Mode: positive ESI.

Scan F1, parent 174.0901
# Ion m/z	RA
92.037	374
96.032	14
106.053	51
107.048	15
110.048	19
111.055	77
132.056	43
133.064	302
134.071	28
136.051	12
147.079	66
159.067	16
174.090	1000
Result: Precursor loses HCN to 147.079. Small ions: 134.071 C7H8N3+, 132.056 C7H6N3+. It comes off at 11.4 min.

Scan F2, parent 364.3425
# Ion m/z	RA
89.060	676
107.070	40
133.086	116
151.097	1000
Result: Tentatively 2-[2-(2-tetradecoxyethoxy)ethoxy]ethanol, CCCCCCCCCCCCCCOCCOCCOCCO or a related isomer (C20H42O4, [M+NH4]+). Confidence 0.60. It comes off at 11.4 min.
Ranked candidates for C20H42O4 [M+NH4]+: 2-[2-(2-tetradecoxyethoxy)ethoxy]ethanol, CCCCCCCCCCCCCCOCCOCCOCCO: 0.60 | other: 0.40
Assigned peaks: 151.097 = C6H15O4+

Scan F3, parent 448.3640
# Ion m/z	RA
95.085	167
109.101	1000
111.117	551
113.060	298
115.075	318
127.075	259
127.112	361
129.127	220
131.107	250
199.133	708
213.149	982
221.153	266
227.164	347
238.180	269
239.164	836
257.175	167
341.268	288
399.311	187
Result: Tentative composition C24H50NO6+. Confidence 0.52. It comes off at 11.4 min.
Assigned peaks: 399.311 = C23H43O5+ loss of CH7NO | 239.164 = C14H23O3+ | 238.180 = C14H24NO2+ | 227.164 = C13H23O3+ | 221.153 = C14H21O2+ | 213.149 = C12H21O3+ | 199.133 = C11H19O3+ | 131.107 = C7H15O2+ | 129.127 = C8H17O+ | 127.112 = C8H15O+ | 127.075 = C7H11O2+ | 115.075 = C6H11O2+ | 113.060 = C6H9O2+ | 111.117 = C8H15+ | 109.101 = C8H13+ | 95.085 = C7H11+

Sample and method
Source given for the study: environmental samples
Acquired on: Q Exactive
Study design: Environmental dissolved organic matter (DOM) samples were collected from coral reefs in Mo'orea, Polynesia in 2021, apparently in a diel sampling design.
Setting: coral reef
Material: reef water dissolved organic matter
Dataset: Moorea2021 Diel PearlJam Recharge
